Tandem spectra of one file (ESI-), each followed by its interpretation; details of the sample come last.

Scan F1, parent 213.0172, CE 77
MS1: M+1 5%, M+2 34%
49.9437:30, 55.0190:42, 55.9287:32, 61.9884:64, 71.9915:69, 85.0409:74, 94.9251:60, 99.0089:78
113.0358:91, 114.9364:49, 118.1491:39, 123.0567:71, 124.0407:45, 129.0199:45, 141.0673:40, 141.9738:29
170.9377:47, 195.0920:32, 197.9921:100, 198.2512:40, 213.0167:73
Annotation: The ion is C6H10ClO6-. This scan alone may not settle the call. Much of the strong signal is not assigned to this ion. RT 226 s.

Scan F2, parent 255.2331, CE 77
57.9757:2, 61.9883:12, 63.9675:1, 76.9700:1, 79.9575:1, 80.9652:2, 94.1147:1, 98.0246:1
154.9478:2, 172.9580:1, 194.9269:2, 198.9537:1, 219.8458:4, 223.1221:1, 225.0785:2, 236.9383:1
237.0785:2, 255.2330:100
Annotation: Best ion formula, uncertain: C16H31O2-. The spectrum may be mixed. RT 226 s.

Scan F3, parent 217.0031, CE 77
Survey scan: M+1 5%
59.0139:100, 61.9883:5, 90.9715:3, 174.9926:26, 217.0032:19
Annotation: Tentative formulas, best first: C4H11O6P2- (score 0.11, explains 47%). Neutral losses: C2H2O to 174.9926. Small ions: 59.0139 C2H3O2-. RT 227 s.

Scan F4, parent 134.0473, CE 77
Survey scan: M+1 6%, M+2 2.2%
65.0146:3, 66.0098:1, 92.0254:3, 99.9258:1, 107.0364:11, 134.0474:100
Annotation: [M-H]- of C5H5N5, probably Adenine, Nc1nc[nH]c2ncnc1-2. Confidence 0.75. RT 227 s.
Candidates for C5H5N5 [M-H]-, with the chance of each: Adenine, Nc1nc[nH]c2ncnc1-2: 75% | not listed: 25%

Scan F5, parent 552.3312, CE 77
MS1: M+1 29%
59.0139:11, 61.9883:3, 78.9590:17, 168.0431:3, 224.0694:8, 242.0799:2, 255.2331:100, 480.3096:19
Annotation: Fragment formulas: 480.3096 C23H47NO7P-, 255.2331 C16H31O2-, 224.0694 C7H15NO5P-, 78.9590 O3P-, 59.0139 C2H3O2-. A weak lead: PC 18:0;O, C26H52NO9P, [M-H]-. Confidence 0.75. RT 228 s.

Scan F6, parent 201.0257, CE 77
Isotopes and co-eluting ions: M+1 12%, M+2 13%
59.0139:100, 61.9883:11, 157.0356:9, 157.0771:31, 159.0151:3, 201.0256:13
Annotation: Not annotated. RT 228 s.

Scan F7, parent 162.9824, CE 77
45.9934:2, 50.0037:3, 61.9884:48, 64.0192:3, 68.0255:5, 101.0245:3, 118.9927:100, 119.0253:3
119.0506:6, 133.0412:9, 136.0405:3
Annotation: Best ion formula, uncertain: C3F5O2-. Confidence 0.87. The spectrum may be mixed. RT 228 s.

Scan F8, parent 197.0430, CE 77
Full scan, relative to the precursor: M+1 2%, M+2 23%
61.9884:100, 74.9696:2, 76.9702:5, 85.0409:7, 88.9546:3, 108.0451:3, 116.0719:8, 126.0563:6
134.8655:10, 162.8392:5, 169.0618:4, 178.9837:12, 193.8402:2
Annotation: Small ions: 85.0409 C3H5N2O-. RT 228 s.

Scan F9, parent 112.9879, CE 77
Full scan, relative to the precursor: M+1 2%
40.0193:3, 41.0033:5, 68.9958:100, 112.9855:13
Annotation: Ion C4HO4-, likely [M-H]- of C4H2O4; structure open. RT 229 s.

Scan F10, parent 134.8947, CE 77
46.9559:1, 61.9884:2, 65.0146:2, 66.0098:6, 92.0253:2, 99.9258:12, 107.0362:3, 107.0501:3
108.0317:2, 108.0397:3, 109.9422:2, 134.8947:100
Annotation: Not annotated. The spectrum may be mixed. RT 229 s.

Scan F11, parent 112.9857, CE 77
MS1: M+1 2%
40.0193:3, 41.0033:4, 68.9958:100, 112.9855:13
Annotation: [M-H]- of C2HF3O2, probably Trifluoroacetic acid, O=C(O)C(F)(F)F. Likely class: Carboxylic acids and derivatives. Confidence 0.82. RT 230 s.
Candidates for C2HF3O2 [M-H]-, with the chance of each: Trifluoroacetic acid, O=C(O)C(F)(F)F: 82% | not listed: 18%

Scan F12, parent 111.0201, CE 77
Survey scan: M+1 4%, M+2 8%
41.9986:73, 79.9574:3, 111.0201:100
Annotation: Ion C4H3N2O2-, likely [M-H]- of C4H4N2O2; structure open. Confidence 0.72. RT 230 s.
Candidates for C4H4N2O2 [M-H]-, with the chance of each: Uracil, O=c1cc[nH]c(=O)[nH]1: 10% | not listed: 90%

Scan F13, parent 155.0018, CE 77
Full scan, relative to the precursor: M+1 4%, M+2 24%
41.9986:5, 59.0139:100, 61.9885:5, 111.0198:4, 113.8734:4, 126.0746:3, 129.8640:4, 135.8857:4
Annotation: Best ion formula, uncertain: C3H7O5S-. This scan alone may not settle the call. Confidence 0.72. RT 231 s.

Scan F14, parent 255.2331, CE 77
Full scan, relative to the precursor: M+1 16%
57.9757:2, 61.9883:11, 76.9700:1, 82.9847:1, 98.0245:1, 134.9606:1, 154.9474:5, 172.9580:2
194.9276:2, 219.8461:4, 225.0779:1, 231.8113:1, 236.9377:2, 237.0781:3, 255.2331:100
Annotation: Best ion formula, uncertain: C16H31O2-. Possibly formed in the source. RT 231 s.

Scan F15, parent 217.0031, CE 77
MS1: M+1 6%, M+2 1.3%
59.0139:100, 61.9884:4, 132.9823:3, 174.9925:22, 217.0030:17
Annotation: Tentative formulas, best first: C4H11O6P2- (score 0.19, explains 49%). Neutral losses: C2H2O to 174.9925. Small ions: 59.0139 C2H3O2-. RT 232 s.

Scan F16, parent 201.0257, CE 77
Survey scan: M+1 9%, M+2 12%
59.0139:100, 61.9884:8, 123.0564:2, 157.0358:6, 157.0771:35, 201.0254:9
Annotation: Unassigned. RT 233 s.

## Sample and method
Source: Mus musculus
MS platform: Thermo orbitrap exploris 240
Material: differentiated brown adipocytes
Genotype: MBC knockout
Time: 2 h
Treatment: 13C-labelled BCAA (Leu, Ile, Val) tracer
This injection: chromatography: HILIC; ACQUITY UPLC BEH Amide (100 × 2.1mm, 1.7um); Cell
Project: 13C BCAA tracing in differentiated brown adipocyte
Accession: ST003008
